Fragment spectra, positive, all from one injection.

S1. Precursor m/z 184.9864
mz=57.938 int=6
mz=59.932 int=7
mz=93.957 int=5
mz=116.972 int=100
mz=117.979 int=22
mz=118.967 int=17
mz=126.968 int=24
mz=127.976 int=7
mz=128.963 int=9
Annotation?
Likely inorganic or metal-containing ion. Estimated probability 0.80. Retention time: 12.9 min.

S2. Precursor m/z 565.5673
mz=216.924 int=3
mz=281.298 int=15 <C18H37N2+>
mz=282.280 int=91 <C18H36NO+>
mz=283.283 int=15
mz=284.289 int=4
mz=299.307 int=32 <C18H39N2O+>
mz=300.311 int=7
mz=309.327 int=13 <C20H41N2+>
mz=310.310 int=100 <C20H40NO+>
mz=311.317 int=17
mz=312.318 int=6
mz=327.340 int=22 <C20H43N2O+>
mz=328.345 int=10
mz=565.564 int=12 <C36H73N2O2+ (precursor)>
Which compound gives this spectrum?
Tentatively N-[2-(hexadecanoylamino)ethyl]octadecanamide, CCCCCCCCCCCCCCCCCC(=O)NCCNC(=O)CCCCCCCCCCCCCCC or a related isomer (C36H72N2O2, [M+H]+). Likely class: Fatty Acyls. Estimated probability 0.55. Retention time: 13.1 min.
Ranked candidates for C36H72N2O2 [M+H]+: N-[2-(hexadecanoylamino)ethyl]octadecanamide, CCCCCCCCCCCCCCCCCC(=O)NCCNC(=O)CCCCCCCCCCCCCCC, p=55% | none of these, p=45%

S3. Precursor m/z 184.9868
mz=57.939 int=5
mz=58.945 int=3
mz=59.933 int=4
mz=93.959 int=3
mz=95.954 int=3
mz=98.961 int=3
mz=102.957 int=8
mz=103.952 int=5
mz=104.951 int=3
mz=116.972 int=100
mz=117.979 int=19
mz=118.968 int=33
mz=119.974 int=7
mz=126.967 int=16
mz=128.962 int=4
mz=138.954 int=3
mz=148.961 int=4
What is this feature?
Likely inorganic or metal-containing ion. Estimated probability 0.80. Retention time: 11.9 min.

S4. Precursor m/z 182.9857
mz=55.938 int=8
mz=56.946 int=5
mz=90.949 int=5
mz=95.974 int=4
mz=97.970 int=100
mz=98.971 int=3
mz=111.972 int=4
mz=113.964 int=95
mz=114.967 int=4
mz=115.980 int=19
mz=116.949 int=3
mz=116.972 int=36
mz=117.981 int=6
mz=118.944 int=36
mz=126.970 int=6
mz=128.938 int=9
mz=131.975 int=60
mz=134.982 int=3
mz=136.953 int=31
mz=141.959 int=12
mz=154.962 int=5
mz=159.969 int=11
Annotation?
Likely inorganic or metal-containing ion. Estimated probability 0.80. Retention time: 13.3 min.

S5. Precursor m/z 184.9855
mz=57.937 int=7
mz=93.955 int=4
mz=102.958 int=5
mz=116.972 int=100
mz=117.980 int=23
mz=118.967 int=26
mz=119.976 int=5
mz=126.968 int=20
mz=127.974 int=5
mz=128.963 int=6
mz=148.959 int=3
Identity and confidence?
Likely inorganic or metal-containing ion. Estimated probability 0.80. Retention time: 12.4 min.

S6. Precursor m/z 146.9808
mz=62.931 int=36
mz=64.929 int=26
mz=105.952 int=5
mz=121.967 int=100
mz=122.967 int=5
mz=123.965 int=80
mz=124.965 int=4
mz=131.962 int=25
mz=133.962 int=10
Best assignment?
Likely inorganic or metal-containing ion. Estimated probability 0.80. Retention time: 13.1 min.

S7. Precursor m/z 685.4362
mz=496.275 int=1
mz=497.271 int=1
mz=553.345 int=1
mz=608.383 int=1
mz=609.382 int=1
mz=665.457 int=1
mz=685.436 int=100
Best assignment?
Ion formula probably C42H63NaO4P+. This ion alone may not settle the call. Retention time: 11.8 min.

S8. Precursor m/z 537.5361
mz=281.296 int=14 <C18H37N2+>
mz=282.280 int=100 <C18H36NO+>
mz=283.282 int=18
mz=299.306 int=25 <C18H39N2O+>
mz=300.308 int=3
mz=537.536 int=4 <C34H69N2O2+ (precursor)>
Annotation?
Tentatively N-[2-(hexadecanoylamino)ethyl]hexadecanamide, CCCCCCCCCCCCCCCC(=O)NCCNC(=O)CCCCCCCCCCCCCCC or a related isomer (C34H68N2O2, [M+H]+). Likely class: Fatty Acyls. Estimated probability 0.68. Retention time: 12.0 min.
Ranked candidates for C34H68N2O2 [M+H]+: N-[2-(hexadecanoylamino)ethyl]hexadecanamide, CCCCCCCCCCCCCCCC(=O)NCCNC(=O)CCCCCCCCCCCCCCC, p=68% | none of these, p=32%

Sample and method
Source given for the study: food metagenome
Acquired on: maXis
Preparation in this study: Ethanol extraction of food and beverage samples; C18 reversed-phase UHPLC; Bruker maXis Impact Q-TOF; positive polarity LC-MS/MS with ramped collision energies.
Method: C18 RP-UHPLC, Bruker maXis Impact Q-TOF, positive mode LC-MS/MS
Material: food and beverage
Extract: ethanol
Study: Global Foodomics dataset 3500
